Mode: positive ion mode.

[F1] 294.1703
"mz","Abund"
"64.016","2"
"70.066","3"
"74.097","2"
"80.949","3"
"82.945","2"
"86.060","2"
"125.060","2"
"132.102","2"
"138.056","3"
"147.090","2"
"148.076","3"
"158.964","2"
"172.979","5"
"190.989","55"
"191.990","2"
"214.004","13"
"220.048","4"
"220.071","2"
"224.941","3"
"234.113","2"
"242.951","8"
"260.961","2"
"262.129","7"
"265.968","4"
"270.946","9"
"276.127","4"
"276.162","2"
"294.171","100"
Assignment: Ion formula probably C16H24NO4+. A better scan would help confirm this. Retention time: 53 s.

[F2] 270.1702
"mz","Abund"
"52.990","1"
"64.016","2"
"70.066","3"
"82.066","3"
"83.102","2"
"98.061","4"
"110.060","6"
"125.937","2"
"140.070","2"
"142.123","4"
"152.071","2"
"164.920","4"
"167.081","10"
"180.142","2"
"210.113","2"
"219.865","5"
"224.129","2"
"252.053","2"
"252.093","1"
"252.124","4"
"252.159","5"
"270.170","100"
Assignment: Ion formula probably C14H24NO4+. A better scan would help confirm this. Retention time: 53 s.

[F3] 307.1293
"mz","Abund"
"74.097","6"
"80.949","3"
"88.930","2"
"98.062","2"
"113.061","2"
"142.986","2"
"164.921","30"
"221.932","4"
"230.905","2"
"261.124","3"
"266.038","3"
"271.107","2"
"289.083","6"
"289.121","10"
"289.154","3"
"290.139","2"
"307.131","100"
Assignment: Ion formula probably C15H19N2O5+. A better scan would help confirm this. Retention time: 54 s.

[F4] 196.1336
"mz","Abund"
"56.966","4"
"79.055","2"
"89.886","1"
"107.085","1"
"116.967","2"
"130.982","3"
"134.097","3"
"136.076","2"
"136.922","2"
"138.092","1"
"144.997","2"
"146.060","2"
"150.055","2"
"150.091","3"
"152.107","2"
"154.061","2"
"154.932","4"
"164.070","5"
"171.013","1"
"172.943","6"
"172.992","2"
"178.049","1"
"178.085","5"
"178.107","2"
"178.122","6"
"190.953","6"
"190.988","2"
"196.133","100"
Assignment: Composition C11H18NO2+; not identified further. A better scan would help confirm this. Retention time: 54 s.

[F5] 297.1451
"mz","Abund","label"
"74.097","2","C4H12N+"
"74.958","2",""
"82.945","2",""
"86.967","2",""
"94.065","2","C6H8N+"
"98.097","1","C6H12N+"
"106.885","2",""
"110.060","2","C6H8NO+"
"136.076","2","C8H10NO+"
"179.081","3","C9H11N2O2+"
"192.067","2","C10H10NO3+"
"193.135","3","C11H17N2O+"
"222.076","4","C11H12NO4+ loss of C3H9NO"
"223.107","2",""
"233.091","2",""
"236.090","2",""
"237.126","2",""
"251.103","3","C12H15N2O4+ loss of C2H6O"
"261.091","3",""
"261.123","11","C14H17N2O3+ loss of 2 H2O"
"262.108","2","C14H16NO4+ loss of H2O + NH3"
"279.097","9",""
"279.134","12","C14H19N2O4+ loss of H2O"
"283.030","3",""
"292.714","2",""
"297.144","100","C14H21N2O5+ (precursor)"
Assignment: Likely formula C14H20N2O5 ([M+H]+, ion C14H21N2O5+). A better scan would help confirm this. Confidence 0.74. Retention time: 55 s.

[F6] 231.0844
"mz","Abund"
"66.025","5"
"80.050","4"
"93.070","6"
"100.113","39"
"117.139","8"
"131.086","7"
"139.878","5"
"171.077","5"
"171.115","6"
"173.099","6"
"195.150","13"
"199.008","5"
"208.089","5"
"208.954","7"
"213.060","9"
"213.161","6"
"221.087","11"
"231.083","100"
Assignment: Fragments with one fitting formula: 171.077 C7H11N2O3+, 131.086 C10H11+, 93.070 C7H9+, 80.050 C5H6N+. Retention time: 56 s.

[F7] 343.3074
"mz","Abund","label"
"55.055","3",""
"83.086","6","C6H11+"
"100.113","100","C6H14N+"
"117.139","3",""
"139.086","2",""
"209.165","24",""
"219.755","5",""
"227.175","11","C12H23N2O2+"
"325.295","2",""
"343.307","92","C18H39N4O2+ (precursor)"
Assignment: [M+H]+ of C18H38N4O2; a weak lead is N,N'-bis(6-aminohexyl)hexanediamide, NCCCCCCNC(=O)CCCCC(=O)NCCCCCCN or something close to it. Confidence 0.51. Retention time: 57 s.
Structure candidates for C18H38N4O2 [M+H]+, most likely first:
N,N'-bis(6-aminohexyl)hexanediamide, NCCCCCCNC(=O)CCCCC(=O)NCCCCCCN: 0.49
something else: 0.51

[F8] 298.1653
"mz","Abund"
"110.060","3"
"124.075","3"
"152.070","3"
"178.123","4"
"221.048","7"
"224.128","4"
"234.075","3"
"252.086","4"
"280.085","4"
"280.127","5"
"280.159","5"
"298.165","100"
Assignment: Composition C15H24NO5+; not identified further. A better scan would help confirm this. Retention time: 57 s.

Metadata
Source given for the study: environmental samples
Acquired on: Q Exactive HF
Study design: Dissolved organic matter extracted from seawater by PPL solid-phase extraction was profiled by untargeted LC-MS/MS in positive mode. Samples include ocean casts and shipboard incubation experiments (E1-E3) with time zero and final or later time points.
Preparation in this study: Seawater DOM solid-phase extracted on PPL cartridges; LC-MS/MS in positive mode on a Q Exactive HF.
Run details: method: LC-MS/MS positive mode, Q Exactive HF; material: seawater dissolved organic matter; extract: PPL solid-phase extraction; setting: incubation experiment E2
Dataset: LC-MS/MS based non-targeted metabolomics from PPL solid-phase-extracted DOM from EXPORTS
